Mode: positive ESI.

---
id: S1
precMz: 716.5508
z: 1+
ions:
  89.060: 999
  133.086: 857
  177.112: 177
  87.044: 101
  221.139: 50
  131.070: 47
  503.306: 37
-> Ion C36H78NO12+, likely [M+NH4]+ of C36H74O12; structure open. Likely class: Organooxygen compounds. RT 16.2 min.
Annotated peaks: m/z 221.139 C10H21O5+ | m/z 177.112 C8H17O4+ | m/z 133.086 C6H13O3+ | m/z 131.070 C6H11O3+ | m/z 89.060 C4H9O2+ | m/z 87.044 C4H7O2+
Chance of each structure for C36H74O12 [M+NH4]+: CCCCCCCCCCCCCCOCCOCCOCCOCCOCCOCCOCCOCCOCCOCCOCCO (0.46) | not listed (0.54)

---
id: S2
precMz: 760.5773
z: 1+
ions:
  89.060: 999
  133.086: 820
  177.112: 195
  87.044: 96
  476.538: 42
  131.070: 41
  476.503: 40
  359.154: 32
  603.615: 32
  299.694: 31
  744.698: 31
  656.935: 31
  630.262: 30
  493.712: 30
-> [M+NH4]+ of C38H78O13; a weak lead is CCCCCCCCCCCCCCOCCOCCOCCOCCOCCOCCOCCOCCOCCOCCOCCOCCO or something close to it. Likely class: Organooxygen compounds. RT 16.3 min.
Annotated peaks: m/z 177.112 C8H17O4+ | m/z 133.086 C6H13O3+ | m/z 131.070 C6H11O3+ | m/z 89.060 C4H9O2+ | m/z 87.044 C4H7O2+
Chance of each structure for C38H78O13 [M+NH4]+: CCCCCCCCCCCCCCOCCOCCOCCOCCOCCOCCOCCOCCOCCOCCOCCOCCO (0.63) | not listed (0.37)

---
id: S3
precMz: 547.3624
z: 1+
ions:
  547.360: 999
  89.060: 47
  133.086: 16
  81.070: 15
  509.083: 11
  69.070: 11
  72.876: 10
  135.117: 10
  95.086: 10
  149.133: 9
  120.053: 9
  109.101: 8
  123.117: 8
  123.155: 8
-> Tentative composition C32H51O7+. RT 16.5 min.
Annotated peaks: m/z 547.360 C32H51O7+ (precursor) | m/z 149.133 C11H17+ | m/z 135.117 C10H15+ | m/z 123.117 C9H15+ | m/z 109.101 C8H13+ | m/z 95.086 C7H11+ | m/z 81.070 C6H9+ | m/z 69.070 C5H9+

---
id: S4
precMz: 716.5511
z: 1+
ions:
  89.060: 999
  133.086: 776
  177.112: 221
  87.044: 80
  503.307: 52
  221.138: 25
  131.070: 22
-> Ion C36H78NO12+, likely [M+NH4]+ of C36H74O12; structure open. Likely class: Organooxygen compounds. RT 16.5 min.
Annotated peaks: m/z 503.307 C22H47O12+ | m/z 177.112 C8H17O4+ | m/z 133.086 C6H13O3+ | m/z 89.060 C4H9O2+ | m/z 87.044 C4H7O2+
Chance of each structure for C36H74O12 [M+NH4]+: CCCCCCCCCCCCCCOCCOCCOCCOCCOCCOCCOCCOCCOCCOCCOCCO (0.46) | not listed (0.54)

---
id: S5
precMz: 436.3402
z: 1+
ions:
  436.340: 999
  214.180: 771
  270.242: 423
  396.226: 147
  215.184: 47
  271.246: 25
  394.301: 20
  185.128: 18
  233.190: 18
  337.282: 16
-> Ranked ion formulas (unconfirmed): C26H46NO4+, score 0.27. RT 16.7 min.

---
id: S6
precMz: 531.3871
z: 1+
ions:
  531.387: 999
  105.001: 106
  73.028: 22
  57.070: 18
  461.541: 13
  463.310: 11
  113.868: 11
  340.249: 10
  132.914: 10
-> Low-mass fragments fit 73.028 C3H5O2+, 57.070 C4H9+. RT 17.0 min.

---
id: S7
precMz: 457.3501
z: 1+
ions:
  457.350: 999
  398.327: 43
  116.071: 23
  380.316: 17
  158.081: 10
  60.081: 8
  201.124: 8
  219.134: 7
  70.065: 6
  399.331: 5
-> Low-mass fragments fit 158.081 C7H12NO3+, 116.071 C5H10NO2+, 70.065 C4H8N+, 60.081 C3H10N+. RT 17.0 min.

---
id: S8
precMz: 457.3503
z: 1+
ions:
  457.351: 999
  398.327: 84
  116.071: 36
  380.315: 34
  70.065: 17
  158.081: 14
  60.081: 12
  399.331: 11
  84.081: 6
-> Low-mass fragments fit 158.081 C7H12NO3+, 116.071 C5H10NO2+, 84.081 C5H10N+, 70.065 C4H8N+, 60.081 C3H10N+. Often a marker: 70.065 (proline immonium); isomers are possible. RT 17.5 min.

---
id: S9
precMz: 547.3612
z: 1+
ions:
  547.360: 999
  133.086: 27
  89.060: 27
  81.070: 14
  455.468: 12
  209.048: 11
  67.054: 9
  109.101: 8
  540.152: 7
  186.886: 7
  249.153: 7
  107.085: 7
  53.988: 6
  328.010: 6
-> Low-mass fragments fit 133.086 C6H13O3+, 109.101 C8H13+, 107.085 C8H11+, 89.060 C4H9O2+, 81.070 C6H9+, 67.054 C5H7+. Often a marker: 133.086 (polyethylene glycol unit), 89.060 (polyethylene glycol unit); isomers are possible. RT 17.6 min.

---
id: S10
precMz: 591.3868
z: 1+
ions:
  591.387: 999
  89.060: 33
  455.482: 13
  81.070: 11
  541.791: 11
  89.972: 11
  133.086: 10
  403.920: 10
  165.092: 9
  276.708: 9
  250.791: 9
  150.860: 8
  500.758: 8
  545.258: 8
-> Low-mass fragments fit 165.092 C10H13O2+, 133.086 C6H13O3+, 89.060 C4H9O2+, 81.070 C6H9+. Often a marker: 133.086 (polyethylene glycol unit), 89.060 (polyethylene glycol unit); isomers are possible. RT 17.7 min.

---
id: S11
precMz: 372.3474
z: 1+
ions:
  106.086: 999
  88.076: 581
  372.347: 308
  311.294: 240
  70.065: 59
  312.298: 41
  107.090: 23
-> [M+H]+ of C22H45NO3; probably N,N-bis(2-hydroxyethyl)octadecanamide, CCCCCCCCCCCCCCCCCC(=O)N(CCO)CCO or a near isomer. Likely class: Fatty Acyls. RT 17.7 min.
Annotated peaks: m/z 372.347 C22H46NO3+ (precursor) | m/z 311.294 C20H39O2+ (loss of C2H7NO) | m/z 106.086 C4H12NO2+ | m/z 88.076 C4H10NO+ | m/z 70.065 C4H8N+
Chance of each structure for C22H45NO3 [M+H]+: N,N-bis(2-hydroxyethyl)octadecanamide, CCCCCCCCCCCCCCCCCC(=O)N(CCO)CCO (0.77) | not listed (0.23)

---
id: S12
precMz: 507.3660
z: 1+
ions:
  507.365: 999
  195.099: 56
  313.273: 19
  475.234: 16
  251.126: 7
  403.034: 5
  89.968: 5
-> Tentative composition C28H52NaO6+. RT 17.9 min.
Annotated peaks: m/z 507.365 C28H52NaO6+ (precursor) | m/z 313.273 C19H37O3+ | m/z 251.126 C12H20NaO4+ | m/z 195.099 C9H16NaO3+

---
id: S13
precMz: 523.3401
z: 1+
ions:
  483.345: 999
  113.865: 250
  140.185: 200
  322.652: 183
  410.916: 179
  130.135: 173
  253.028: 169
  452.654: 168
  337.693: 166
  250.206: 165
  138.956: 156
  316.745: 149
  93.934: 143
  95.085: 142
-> Low-mass fragments fit 95.085 C7H11+. RT 18.0 min.

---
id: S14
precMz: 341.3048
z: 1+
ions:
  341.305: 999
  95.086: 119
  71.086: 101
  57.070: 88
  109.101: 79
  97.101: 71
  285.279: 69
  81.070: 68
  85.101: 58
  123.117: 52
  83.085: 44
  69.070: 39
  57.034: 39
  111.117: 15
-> Likely the lipid MG 18:0 (C21H42O4, [M+H-H2O]+). RT 18.0 min.
Annotated peaks: m/z 341.305 C21H41O3+ (precursor) | m/z 285.279 C18H37O2+ (loss of C3H4O) | m/z 123.117 C9H15+ | m/z 111.117 C8H15+ | m/z 109.101 C8H13+ | m/z 97.101 C7H13+ | m/z 95.086 C7H11+ | m/z 85.101 C6H13+ | m/z 83.085 C6H11+ | m/z 81.070 C6H9+ | m/z 71.086 C5H11+ | m/z 69.070 C5H9+ | m/z 57.070 C4H9+ | m/z 57.034 C3H5O+

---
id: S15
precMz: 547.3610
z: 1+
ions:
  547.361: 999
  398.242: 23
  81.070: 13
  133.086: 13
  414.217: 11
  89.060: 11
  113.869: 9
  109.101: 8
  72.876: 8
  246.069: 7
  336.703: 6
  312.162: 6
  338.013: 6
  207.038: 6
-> Low-mass fragments fit 133.086 C6H13O3+, 109.101 C8H13+, 89.060 C4H9O2+, 81.070 C6H9+. Often a marker: 133.086 (polyethylene glycol unit), 89.060 (polyethylene glycol unit); isomers are possible. RT 18.1 min.

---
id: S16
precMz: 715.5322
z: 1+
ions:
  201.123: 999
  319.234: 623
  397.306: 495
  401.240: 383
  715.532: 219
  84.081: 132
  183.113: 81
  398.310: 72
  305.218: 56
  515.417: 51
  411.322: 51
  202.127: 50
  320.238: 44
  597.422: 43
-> [M+H]+ of C36H70N6O8; a weak lead is CCCCCCCCCCCCC(=O)N(O)CCCCCNC(=O)CCC(=O)N(O)CCCCCNC(=O)CCC(=O)N(O)CCCCCN or something close to it. Likely class: Fatty Acyls. RT 19.5 min.
Annotated peaks: m/z 715.532 C36H71N6O8+ (precursor) | m/z 597.422 C31H57N4O7+ | m/z 515.417 C27H55N4O5+ | m/z 411.322 C23H43N2O4+ | m/z 401.240 C18H33N4O6+ | m/z 397.306 C22H41N2O4+ | m/z 319.234 C14H31N4O4+ | m/z 305.218 C13H29N4O4+ | m/z 201.123 C9H17N2O3+ | m/z 183.113 C9H15N2O2+ | m/z 84.081 C5H10N+
Chance of each structure for C36H70N6O8 [M+H]+: CCCCCCCCCCCCC(=O)N(O)CCCCCNC(=O)CCC(=O)N(O)CCCCCNC(=O)CCC(=O)N(O)CCCCCN (0.18) | CC(C)CCCCCCCCCC(=O)N(O)CCCCCNC(=O)CCC(=O)N(O)CCCCCNC(=O)CCC(=O)N(O)CCCCCN (0.18) | not listed (0.64)

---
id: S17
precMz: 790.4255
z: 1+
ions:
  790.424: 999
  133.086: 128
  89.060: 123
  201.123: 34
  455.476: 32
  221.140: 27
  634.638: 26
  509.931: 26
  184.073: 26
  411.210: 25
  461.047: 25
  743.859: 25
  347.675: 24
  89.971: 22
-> Low-mass fragments fit 133.086 C6H13O3+, 89.060 C4H9O2+. Often a marker: 133.086 (polyethylene glycol unit), 89.060 (polyethylene glycol unit); isomers are possible. RT 19.5 min.

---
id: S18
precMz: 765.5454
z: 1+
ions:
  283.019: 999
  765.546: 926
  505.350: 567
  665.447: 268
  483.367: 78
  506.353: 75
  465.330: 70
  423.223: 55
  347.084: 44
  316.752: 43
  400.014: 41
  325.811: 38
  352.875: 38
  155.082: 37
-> Composition C38H74N6NaO8+; not identified further. Another ion of the same compound would help confirm this. RT 19.5 min.

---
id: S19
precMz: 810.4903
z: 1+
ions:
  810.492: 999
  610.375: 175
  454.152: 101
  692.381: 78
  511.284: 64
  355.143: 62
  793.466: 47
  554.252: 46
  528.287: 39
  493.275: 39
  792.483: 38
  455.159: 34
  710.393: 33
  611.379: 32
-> Precursor loses NH3 to 793.466. RT 19.5 min.

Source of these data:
Organism or sample type: Micromonospora chokoriensis
MS platform: Q Exactive
Study design: Micromonospora chokoriensis strains were grown on A1 agar and extracted to look for desferrioxamine and ferrioxamine siderophores.
Extract: Bligh and Dyer extraction, lower layer, methanol reconstituted
Method: Q Exactive
Medium: A1 agar
Project: Micromonospora DesFerrioxamines
